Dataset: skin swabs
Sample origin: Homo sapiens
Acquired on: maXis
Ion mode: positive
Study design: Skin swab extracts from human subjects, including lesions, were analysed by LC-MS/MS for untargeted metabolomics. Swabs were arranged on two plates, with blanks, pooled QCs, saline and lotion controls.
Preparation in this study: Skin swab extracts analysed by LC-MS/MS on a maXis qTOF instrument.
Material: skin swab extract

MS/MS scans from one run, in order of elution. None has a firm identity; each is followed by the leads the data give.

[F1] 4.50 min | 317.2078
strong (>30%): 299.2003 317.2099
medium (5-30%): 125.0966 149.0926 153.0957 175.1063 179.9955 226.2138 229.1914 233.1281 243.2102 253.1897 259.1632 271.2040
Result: Ion formula C20H29O3+; adduct and structure open. This scan alone may not settle the call.

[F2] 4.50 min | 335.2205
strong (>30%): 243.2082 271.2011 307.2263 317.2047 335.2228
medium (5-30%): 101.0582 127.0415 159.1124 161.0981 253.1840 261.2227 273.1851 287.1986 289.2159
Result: C20H31O4+; most likely C20H30O4 as [M+H]+. No structure assigned.

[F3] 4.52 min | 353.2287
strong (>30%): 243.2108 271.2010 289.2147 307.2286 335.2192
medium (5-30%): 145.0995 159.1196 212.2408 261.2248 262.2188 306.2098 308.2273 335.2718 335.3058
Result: Best ion formula, uncertain: C20H33O5+.

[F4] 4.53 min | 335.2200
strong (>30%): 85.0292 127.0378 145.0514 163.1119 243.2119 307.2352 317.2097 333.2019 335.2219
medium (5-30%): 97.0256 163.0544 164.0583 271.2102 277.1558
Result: Losses from the precursor: H2O to 317.2097. By mass alone: 85.0292 C4H5O2+.

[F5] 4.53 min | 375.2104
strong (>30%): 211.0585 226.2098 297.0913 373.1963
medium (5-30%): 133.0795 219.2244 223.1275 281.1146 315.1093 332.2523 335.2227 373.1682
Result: Ion formula C20H32NaO5+; adduct and structure open. This ion alone may not settle the call.

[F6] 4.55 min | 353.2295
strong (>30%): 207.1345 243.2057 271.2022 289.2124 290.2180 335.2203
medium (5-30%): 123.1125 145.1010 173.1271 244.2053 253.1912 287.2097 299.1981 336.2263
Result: Best ion formula, uncertain: C20H33O5+.

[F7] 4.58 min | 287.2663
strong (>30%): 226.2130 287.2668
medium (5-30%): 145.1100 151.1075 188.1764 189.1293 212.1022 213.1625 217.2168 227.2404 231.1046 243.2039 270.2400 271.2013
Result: Best ion formula, uncertain: C16H35N2O2+. This scan alone may not settle the call.

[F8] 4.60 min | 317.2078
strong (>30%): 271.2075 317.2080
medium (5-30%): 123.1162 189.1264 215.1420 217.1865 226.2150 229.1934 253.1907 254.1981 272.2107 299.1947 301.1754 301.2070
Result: Best ion formula, uncertain: C20H29O3+.

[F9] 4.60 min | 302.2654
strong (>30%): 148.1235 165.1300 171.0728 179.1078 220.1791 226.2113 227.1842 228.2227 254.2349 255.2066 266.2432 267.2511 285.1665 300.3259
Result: Best ion formula, uncertain: C17H36NO3+. This scan alone may not settle the call. Much of the strong signal is not assigned to this ion.

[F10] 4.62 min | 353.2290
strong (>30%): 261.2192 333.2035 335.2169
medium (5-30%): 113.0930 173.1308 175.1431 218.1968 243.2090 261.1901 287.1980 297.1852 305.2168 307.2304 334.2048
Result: Ion formula C20H33O5+; adduct and structure open. This scan alone may not settle the call.

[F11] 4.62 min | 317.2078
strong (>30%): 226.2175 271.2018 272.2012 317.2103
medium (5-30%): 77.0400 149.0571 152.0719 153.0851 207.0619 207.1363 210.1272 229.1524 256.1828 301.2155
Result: Ion formula C20H29O3+; adduct and structure open. This scan alone may not settle the call.

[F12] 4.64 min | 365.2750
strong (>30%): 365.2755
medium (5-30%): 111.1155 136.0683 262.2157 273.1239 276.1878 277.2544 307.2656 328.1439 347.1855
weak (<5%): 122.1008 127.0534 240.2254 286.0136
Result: Best ion formula, uncertain: C19H38N2NaO3+. This scan alone may not settle the call.

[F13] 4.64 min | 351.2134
strong (>30%): 287.1966 333.2044 [C20H29O4+ (H2O lost)] 334.2034
medium (5-30%): 167.1023 173.1311 [C13H17+] 201.1627 [C15H21+] 205.0803 259.2047 [C18H27O+ (C2H4O4 lost)] 288.1978 305.2096 [C19H29O3+ (CH2O2 lost)] 306.2123 315.1964 [C20H27O3+ (2 H2O lost)] 333.2474 351.2104
Result: Best ion formula, uncertain: C20H31O5+. Estimated probability 0.72.

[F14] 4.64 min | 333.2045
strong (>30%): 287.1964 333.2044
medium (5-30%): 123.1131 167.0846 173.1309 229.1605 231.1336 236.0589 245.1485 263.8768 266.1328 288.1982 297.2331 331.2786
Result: Best ion formula, uncertain: C20H29O4+.

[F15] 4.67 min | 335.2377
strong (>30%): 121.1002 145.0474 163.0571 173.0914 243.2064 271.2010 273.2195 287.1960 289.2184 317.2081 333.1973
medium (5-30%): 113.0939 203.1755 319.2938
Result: No annotation.

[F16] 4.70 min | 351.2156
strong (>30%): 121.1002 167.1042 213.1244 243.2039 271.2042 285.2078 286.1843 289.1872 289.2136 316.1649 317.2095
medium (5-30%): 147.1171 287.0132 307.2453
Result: Best ion formula, uncertain: C20H31O5+. Much of the strong signal is not assigned to this ion.

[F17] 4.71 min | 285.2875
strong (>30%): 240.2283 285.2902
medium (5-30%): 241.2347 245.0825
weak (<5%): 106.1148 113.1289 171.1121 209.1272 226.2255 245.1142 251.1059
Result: Best ion formula, uncertain: C17H37N2O+. This scan alone may not settle the call.

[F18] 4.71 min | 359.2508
strong (>30%): 115.0855 [C5H11N2O+] 226.2142 [C14H28NO+] 287.2665 [C16H35N2O2+ (C2O3 lost)]
medium (5-30%): 116.0671 147.0267 227.2210 265.2096 [C12H29N2O4+ (C6H6O lost)] 270.2413 [C16H32NO2+ (C2H3NO3 lost)] 297.2463 315.2751 329.6729 340.1942 357.1638 357.2111
Result: C18H35N2O5+; most likely C18H34N2O5 as [M+H]+. No structure assigned. Likely class: Carboxylic acids and derivatives. This scan alone may not settle the call. Estimated probability 0.82.

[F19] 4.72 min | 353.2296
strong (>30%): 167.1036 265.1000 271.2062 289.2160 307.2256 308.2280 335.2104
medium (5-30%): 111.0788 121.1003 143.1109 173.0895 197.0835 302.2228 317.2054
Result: Best ion formula, uncertain: C20H33O5+. This scan alone may not settle the call. Much of the strong signal is not assigned to this ion.

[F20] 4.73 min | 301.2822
strong (>30%): 240.2293 [C15H30NO+ (C2H7NO lost)] 301.2830 [C17H37N2O2+ precursor]
medium (5-30%): 133.0994 [C10H13+] 241.2343 265.1742
weak (<5%): 159.1140 255.2145
Result: Best ion formula, uncertain: C17H37N2O2+. Estimated probability 0.68.
Possible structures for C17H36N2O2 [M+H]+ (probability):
lauramidopropyl dimethylamine oxide, CCCCCCCCCCCC(=O)NCCC[N+](C)(C)[O-], p=19%
N-[2-(2-hydroxyethylamino)ethyl]tridecanamide, CCCCCCCCCCCCC(=O)NCCNCCO, p=5%
N-[3-(2-hydroxyethylamino)propyl]dodecanamide, CCCCCCCCCCCC(=O)NCCCNCCO, p=4%
not listed, p=72%

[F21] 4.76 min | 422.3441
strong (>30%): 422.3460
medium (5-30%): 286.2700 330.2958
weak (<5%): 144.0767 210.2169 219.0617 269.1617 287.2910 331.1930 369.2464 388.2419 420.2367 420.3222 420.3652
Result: Unknown.

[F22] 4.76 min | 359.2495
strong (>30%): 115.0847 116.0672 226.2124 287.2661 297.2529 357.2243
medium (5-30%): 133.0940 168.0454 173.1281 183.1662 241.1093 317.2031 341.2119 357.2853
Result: Best ion formula, uncertain: C18H35N2O5+. This scan alone may not settle the call.

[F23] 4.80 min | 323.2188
strong (>30%): 173.1308 [C13H17+] 259.2043 [C18H27O+ (CH2O2 + H2O lost)] 323.2191 [C19H31O4+ precursor]
medium (5-30%): 241.1906 260.2096 277.2168 [C18H29O2+ (CH2O2 lost)] 287.1962 305.2055
weak (<5%): 113.0962 [C7H13O+] 121.0980 145.0493 [C6H9O4+] 199.1465 237.1434 288.1968
Result: Best ion formula, uncertain: C19H31O4+. This scan alone may not settle the call. Estimated probability 0.77.

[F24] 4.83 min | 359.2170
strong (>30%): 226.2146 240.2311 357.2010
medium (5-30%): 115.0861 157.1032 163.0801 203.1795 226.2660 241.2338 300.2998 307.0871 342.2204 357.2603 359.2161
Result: Best ion formula, uncertain: C20H32NaO4+. This scan alone may not settle the call.

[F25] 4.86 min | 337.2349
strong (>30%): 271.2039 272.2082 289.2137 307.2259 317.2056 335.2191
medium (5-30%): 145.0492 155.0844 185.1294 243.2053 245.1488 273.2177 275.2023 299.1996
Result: Ion formula C20H33O4+; adduct and structure open. This scan alone may not settle the call.

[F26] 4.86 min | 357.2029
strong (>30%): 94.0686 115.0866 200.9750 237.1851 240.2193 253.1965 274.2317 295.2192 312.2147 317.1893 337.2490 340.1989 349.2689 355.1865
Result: Ion formula C20H30NaO4+; adduct and structure open. This ion alone may not settle the call.

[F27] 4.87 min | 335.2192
strong (>30%): 271.2040 [C19H27O+ (CH2O2 + H2O lost)] 289.2128 [C19H29O2+ (CH2O2 lost)] 335.2197 [C20H31O4+ precursor]
medium (5-30%): 113.0942 [C7H13O+] 175.1468 [C13H19+] 185.1299 199.1426 201.1624 [C15H21+] 253.1936 [C19H25+ (CH6O4 lost)] 273.2183 [C19H29O+ (CH2O3 lost)] 290.2165 299.2014 [C20H27O2+ (2 H2O lost)] 307.2280 [C19H31O3+ (CO lost)] 317.2086 [C20H29O3+ (H2O lost)]
Result: C20H31O4+; most likely C20H30O4 as [M+H]+. No structure assigned. Estimated probability 0.75.
Possible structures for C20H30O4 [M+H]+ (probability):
CC(C)C12CCC3(CCC4C(C)(C(=O)O)CCCC4(C)C3=O)C1O2, p=6%
CC(C)C(=O)CCC1C(C=O)=CCC2C(C)(C(=O)O)CCCC12C, p=4%
not listed, p=90%

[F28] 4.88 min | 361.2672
strong (>30%): 226.2144 [C14H28NO+]
medium (5-30%): 212.2352 [C14H30N+] 227.2153 359.2216 361.2662 [C18H37N2O5+ precursor]
Result: Best ion formula, uncertain: C18H37N2O5+. This scan alone may not settle the call. Estimated probability 0.70.
Possible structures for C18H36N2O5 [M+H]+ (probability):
CCCCCCCCCCCC(=O)NCCN(CC(=O)O)C(O)CO, p=28%
not listed, p=72%

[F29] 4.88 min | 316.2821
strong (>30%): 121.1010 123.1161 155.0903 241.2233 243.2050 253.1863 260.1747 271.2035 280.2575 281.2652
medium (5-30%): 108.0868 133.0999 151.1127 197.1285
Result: Best ion formula, uncertain: C18H38NO3+. This scan alone may not settle the call. Much of the strong signal is not assigned to this ion.
